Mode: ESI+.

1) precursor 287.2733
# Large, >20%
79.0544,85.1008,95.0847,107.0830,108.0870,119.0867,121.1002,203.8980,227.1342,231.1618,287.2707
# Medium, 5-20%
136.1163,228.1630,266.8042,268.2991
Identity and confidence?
Tentative composition C21H35+. Elutes at 7.3 min.

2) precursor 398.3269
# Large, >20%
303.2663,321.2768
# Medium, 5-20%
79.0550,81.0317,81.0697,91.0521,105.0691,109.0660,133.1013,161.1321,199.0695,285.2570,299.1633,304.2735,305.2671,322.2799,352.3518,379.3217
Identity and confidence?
Tentative composition C23H44NO4+. Elutes at 7.4 min.
Peak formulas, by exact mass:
  321.2768 C21H37O2+ loss of C2H7NO2
  305.2671 C17H37O4+ loss of C6H7N
  304.2735 C21H36O+•
  303.2663 C21H35O+ loss of C2H9NO3
  285.2570 C21H33+
  161.1321 C12H17+
  133.1013 C10H13+
  105.0691 C8H9+
  81.0697 C6H9+
  79.0550 C6H7+

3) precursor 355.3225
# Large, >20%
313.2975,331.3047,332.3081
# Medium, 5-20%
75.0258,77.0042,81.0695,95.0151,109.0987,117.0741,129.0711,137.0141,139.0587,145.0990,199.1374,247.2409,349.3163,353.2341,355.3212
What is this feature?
Small ions: 81.0695 C6H9+. Elutes at 7.2 min.

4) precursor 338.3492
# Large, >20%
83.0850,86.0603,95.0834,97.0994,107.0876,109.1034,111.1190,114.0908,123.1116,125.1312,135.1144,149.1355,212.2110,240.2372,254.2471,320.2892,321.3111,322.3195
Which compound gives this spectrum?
Small ions: 125.1312 C9H17+, 86.0603 C4H8NO+, 83.0850 C6H11+. Elutes at 7.2 min.

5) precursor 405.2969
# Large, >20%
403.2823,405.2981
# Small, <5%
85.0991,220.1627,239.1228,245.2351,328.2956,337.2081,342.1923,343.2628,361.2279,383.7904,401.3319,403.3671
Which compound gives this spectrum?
Tentative composition C23H42NaO4+. This ion alone may not settle the call. Elutes at 7.3 min.

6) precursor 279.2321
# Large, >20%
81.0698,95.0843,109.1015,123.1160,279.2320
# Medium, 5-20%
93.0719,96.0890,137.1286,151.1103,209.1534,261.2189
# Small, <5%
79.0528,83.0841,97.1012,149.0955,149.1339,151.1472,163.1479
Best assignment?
Likely the lipid FA 18:3 (C18H30O2, [M+H]+). Elutes at 6.9 min.
Peak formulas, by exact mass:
  279.2320 C18H31O2+ (precursor)
  209.1534 C13H21O2+ loss of C5H10
  163.1479 C12H19+
  151.1472 C11H19+
  149.0955 C10H13O+
  123.1160 C9H15+
  109.1015 C8H13+
  97.1012 C7H13+
  95.0843 C7H11+
  81.0698 C6H9+

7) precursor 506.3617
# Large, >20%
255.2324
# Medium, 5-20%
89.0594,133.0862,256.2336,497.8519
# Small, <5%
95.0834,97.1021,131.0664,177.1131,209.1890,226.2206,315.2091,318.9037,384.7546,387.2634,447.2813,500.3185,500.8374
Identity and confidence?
Small ions: 133.0862 C6H13O3+, 89.0594 C4H9O2+. Tentative formulas, best first: C33H48NO3+, score 0.20. Elutes at 6.8 min.

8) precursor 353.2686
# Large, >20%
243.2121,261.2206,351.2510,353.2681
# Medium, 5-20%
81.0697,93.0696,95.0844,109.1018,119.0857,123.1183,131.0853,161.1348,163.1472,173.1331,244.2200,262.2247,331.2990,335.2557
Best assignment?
Likely the lipid MG 18:3 (C21H36O4, [M+H]+). Elutes at 6.5 min.
Peak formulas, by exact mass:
  353.2681 C21H37O4+ (precursor)
  335.2557 C21H35O3+ loss of H2O
  261.2206 C18H29O+ loss of C3H8O3
  173.1331 C13H17+
  163.1472 C12H19+
  131.0853 C10H11+
  119.0857 C9H11+
  109.1018 C8H13+
  95.0844 C7H11+
  93.0696 C7H9+
  81.0697 C6H9+

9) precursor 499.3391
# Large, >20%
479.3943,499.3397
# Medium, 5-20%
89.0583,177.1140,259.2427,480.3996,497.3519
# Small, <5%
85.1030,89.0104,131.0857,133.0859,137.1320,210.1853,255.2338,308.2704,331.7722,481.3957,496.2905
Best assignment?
Small ions: 137.1320 C10H17+, 133.0859 C6H13O3+, 131.0857 C10H11+. Elutes at 7.3 min.

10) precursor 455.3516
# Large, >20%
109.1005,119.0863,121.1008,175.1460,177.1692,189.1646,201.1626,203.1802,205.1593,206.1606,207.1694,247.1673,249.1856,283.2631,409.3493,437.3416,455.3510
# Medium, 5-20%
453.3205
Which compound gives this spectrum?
Composition C30H47O3+; not identified further. Likely class: Prenol lipids. Elutes at 7.4 min.
Peak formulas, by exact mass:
  455.3510 C30H47O3+ (precursor)
  437.3416 C30H45O2+ loss of H2O
  283.2631 C18H35O2+
  249.1856 C16H25O2+
  247.1673 C16H23O2+
  205.1593 C14H21O+
  203.1802 C15H23+
  201.1626 C15H21+
  189.1646 C14H21+
  121.1008 C9H13+
  119.0863 C9H11+
  109.1005 C8H13+
Structure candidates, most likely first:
  Hederagenin, CC1(C)CCC2(C(=O)O)CCC3(C)C(=CCC4C5(C)CCC(O)C(C)(CO)C5CCC43C)C2C1 as [M+H-H2O]+, p=0.27
  oleanonic acid, CC1(C)CCC2(C(=O)O)CCC3(C)C(=CCC4C5(C)CCC(=O)C(C)(C)C5CCC43C)C2C1 as [M+H]+, p=0.15
  Maslinic acid, CC1(C)CCC2(C(=O)O)CCC3(C)C(=CCC4C5(C)CC(O)C(O)C(C)(C)C5CCC43C)C2C1 as [M+H-H2O]+, p=0.11
  Ursonic acid, CC1CCC2(C(=O)O)CCC3(C)C(=CCC4C5(C)CCC(=O)C(C)(C)C5CCC43C)C2C1C as [M+H]+, p=0.11
  Corosolic acid, CC1CCC2(C(=O)O)CCC3(C)C(=CCC4C5(C)CC(O)C(O)C(C)(C)C5CCC43C)C2C1C as [M+H-H2O]+, p=0.07
  something else, p=0.29

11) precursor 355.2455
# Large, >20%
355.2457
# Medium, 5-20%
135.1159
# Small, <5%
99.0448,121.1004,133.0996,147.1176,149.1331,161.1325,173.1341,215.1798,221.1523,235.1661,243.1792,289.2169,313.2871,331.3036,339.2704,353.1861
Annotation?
Small ions: 161.1325 C12H17+, 149.1331 C11H17+, 147.1176 C11H15+, 135.1159 C10H15+, 121.1004 C9H13+, 99.0448 C5H7O2+. Elutes at 6.4 min.

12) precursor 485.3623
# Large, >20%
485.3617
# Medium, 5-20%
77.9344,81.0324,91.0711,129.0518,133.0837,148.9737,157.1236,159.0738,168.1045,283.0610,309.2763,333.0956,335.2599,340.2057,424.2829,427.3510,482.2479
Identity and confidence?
Tentative composition C31H49O4+. This scan alone may not settle the call. Elutes at 7.5 min.

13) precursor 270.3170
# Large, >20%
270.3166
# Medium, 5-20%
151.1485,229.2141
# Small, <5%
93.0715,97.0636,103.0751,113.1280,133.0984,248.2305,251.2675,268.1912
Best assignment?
Tentative composition C18H40N+. This scan alone may not settle the call. Elutes at 7.0 min.

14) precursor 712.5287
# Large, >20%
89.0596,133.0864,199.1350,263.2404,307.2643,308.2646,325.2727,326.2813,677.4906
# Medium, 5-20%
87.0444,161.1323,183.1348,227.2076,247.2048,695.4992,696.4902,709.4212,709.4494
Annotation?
Neutral losses: NH3 to 695.4992, H2O + NH3 to 677.4906. Small ions: 161.1323 C12H17+, 133.0864 C6H13O3+, 89.0596 C4H9O2+, 87.0444 C4H7O2+. Elutes at 6.7 min.

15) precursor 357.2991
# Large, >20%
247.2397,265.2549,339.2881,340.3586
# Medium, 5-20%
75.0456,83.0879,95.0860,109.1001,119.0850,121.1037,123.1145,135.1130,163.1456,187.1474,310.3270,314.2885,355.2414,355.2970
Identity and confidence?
Composition C21H41O4+; not identified further. Elutes at 7.4 min.

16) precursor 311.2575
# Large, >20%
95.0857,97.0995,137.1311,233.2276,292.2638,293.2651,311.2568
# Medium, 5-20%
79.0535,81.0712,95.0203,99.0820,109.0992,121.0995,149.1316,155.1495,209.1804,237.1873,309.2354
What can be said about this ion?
Composition C19H35O3+; not identified further. This scan alone may not settle the call. Much of the strong signal is not assigned to this ion. Elutes at 6.5 min.

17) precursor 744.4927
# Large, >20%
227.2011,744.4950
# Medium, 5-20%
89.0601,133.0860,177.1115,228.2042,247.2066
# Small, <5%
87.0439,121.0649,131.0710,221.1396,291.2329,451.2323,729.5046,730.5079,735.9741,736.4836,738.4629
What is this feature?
Small ions: 133.0860 C6H13O3+, 89.0601 C4H9O2+. Elutes at 6.2 min.

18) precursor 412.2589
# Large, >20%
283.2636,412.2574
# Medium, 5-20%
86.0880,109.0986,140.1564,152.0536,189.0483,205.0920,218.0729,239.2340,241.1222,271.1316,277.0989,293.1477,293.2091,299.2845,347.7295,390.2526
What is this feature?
No annotation. Elutes at 7.5 min.

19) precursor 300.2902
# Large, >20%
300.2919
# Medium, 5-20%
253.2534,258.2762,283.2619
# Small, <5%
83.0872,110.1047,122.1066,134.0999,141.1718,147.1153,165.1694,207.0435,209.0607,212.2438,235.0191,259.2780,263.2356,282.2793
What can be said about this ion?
Neutral losses: NH3 to 283.2619, H2O to 282.2793. Elutes at 6.8 min.

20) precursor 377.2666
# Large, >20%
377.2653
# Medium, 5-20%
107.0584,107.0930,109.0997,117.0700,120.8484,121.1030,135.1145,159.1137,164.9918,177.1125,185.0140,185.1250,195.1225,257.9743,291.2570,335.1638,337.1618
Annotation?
Tentative composition C21H38NaO4+. This scan alone may not settle the call. Elutes at 7.4 min.

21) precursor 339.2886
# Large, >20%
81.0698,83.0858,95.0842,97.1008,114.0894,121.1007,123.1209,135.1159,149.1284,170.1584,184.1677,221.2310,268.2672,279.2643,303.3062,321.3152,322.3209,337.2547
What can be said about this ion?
Tentative composition C21H39O3+. Elutes at 7.2 min.

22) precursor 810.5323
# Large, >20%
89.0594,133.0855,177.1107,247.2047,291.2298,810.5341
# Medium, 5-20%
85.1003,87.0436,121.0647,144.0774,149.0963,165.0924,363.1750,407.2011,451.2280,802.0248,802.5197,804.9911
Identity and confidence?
Small ions: 149.0963 C10H13O+, 89.0594 C4H9O2+, 87.0436 C4H7O2+, 85.1003 C6H13+. Elutes at 6.2 min.

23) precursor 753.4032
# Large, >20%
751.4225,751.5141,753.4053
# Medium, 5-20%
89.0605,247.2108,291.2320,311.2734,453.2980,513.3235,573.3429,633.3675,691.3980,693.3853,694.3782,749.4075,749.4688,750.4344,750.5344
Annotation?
Small ions: 89.0605 C4H9O2+. Elutes at 6.8 min.

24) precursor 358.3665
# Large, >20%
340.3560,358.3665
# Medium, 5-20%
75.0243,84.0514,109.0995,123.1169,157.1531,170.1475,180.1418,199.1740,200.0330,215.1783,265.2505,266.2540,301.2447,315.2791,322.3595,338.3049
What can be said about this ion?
Tentative composition C22H48NO2+. This scan alone may not settle the call. Elutes at 7.2 min.

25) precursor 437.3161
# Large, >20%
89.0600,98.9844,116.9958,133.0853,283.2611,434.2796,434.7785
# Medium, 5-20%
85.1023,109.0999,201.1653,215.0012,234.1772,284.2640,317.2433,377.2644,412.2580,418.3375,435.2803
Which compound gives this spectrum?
Small ions: 89.0600 C4H9O2+. Elutes at 7.5 min.

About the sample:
Organism or sample type: Homo sapiens
Instrument: maXis
Study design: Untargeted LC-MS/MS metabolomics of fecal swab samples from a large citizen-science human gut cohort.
Material: feces
Extract: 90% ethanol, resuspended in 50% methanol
Title: AmericanGut3K dataset
Keywords: Fecal
